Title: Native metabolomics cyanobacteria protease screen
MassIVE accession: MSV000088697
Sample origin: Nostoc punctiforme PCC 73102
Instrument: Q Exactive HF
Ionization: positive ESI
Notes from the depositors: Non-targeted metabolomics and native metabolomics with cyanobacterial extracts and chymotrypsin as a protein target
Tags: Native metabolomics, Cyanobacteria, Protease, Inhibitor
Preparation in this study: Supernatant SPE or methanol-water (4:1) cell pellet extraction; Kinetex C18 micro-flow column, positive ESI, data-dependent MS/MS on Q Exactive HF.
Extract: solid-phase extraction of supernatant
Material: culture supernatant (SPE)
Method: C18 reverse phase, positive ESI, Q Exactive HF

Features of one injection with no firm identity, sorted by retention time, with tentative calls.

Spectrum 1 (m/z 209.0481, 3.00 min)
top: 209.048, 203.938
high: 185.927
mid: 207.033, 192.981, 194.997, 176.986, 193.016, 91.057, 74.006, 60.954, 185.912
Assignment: Likely inorganic or metal-containing ion. A better scan would help confirm this.

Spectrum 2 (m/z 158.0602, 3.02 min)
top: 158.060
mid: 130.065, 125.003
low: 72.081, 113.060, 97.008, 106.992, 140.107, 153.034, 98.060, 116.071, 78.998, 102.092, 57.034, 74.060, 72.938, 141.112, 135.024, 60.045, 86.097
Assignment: Tentative composition C10H8NO+. This spectrum alone may not be enough to confirm it.

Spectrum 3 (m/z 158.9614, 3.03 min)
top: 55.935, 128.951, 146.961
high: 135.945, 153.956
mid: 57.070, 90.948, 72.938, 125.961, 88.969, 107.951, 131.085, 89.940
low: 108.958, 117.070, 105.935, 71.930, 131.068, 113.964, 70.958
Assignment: Likely inorganic or metal-containing ion.

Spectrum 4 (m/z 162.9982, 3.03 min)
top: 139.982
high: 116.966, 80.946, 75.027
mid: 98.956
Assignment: Likely inorganic or metal-containing ion.

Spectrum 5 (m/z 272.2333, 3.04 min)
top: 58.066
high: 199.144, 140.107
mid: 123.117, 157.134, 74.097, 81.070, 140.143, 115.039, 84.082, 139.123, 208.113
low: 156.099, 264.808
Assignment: Low-mass fragments fit 157.134 C8H17N2O+, 140.143 C9H18N+, 139.123 C8H15N2+, 123.117 C9H15+, 81.070 C6H9+, 74.097 C4H12N+.

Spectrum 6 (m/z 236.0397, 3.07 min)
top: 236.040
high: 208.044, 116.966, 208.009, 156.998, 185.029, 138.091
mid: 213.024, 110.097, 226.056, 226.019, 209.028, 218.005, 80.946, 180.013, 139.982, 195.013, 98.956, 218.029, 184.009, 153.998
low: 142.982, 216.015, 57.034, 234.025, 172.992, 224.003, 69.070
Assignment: Mass differences fit H2O to 218.029, CO to 208.044, C2H4 to 208.009.

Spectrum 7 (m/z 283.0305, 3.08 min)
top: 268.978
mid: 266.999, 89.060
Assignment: Likely inorganic or metal-containing ion.

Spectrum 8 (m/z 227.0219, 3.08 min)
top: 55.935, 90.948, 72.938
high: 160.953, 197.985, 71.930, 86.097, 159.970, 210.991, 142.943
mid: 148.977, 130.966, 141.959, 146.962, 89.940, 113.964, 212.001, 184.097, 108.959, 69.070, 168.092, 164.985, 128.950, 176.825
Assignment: Likely inorganic or metal-containing ion.

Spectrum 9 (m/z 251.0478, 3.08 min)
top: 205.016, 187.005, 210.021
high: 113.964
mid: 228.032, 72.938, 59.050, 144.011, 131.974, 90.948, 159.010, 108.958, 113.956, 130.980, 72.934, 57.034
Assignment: Likely iron adduct ion: FeC10H15N2O2+.

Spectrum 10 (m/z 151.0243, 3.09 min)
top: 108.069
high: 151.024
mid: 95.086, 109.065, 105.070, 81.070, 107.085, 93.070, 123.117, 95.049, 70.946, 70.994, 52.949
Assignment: Unknown.

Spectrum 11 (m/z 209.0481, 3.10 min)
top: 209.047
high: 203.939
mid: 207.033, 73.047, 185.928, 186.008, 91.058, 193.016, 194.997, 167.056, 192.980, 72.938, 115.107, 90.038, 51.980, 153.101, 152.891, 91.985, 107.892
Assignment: Likely inorganic or metal-containing ion. A better scan would help confirm this.

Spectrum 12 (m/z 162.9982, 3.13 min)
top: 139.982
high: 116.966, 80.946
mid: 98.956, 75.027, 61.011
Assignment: Likely inorganic or metal-containing ion.

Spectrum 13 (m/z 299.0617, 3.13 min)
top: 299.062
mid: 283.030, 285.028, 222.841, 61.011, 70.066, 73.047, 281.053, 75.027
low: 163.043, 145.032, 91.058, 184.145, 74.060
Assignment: Mass differences fit H2O to 281.053. Low-mass fragments fit 74.060 C3H8NO+.

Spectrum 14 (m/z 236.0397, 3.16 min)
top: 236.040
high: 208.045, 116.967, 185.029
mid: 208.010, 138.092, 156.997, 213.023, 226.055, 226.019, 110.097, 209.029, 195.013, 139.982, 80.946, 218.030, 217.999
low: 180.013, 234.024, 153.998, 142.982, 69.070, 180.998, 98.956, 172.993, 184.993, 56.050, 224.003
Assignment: Mass differences fit H2O to 218.030, HCN to 209.029, CO to 208.045, C2H4 to 208.010.

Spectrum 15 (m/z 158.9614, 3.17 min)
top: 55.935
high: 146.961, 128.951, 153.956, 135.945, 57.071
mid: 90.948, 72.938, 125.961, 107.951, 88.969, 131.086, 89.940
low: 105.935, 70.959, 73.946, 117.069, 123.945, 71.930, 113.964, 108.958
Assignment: Likely inorganic or metal-containing ion.

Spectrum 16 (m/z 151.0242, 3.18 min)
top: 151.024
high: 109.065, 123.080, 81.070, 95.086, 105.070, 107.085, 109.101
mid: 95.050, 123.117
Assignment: Tentative composition C4H7O6+. May be an in-source fragment. Much of the strong signal is not assigned to this ion.

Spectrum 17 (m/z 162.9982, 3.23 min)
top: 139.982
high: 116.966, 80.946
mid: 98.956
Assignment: Likely inorganic or metal-containing ion.

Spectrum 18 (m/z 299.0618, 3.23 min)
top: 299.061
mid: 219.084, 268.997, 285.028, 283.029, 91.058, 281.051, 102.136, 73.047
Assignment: Likely metal adduct ion.

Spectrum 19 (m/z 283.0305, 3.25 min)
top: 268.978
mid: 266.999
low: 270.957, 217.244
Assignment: Likely inorganic or metal-containing ion.
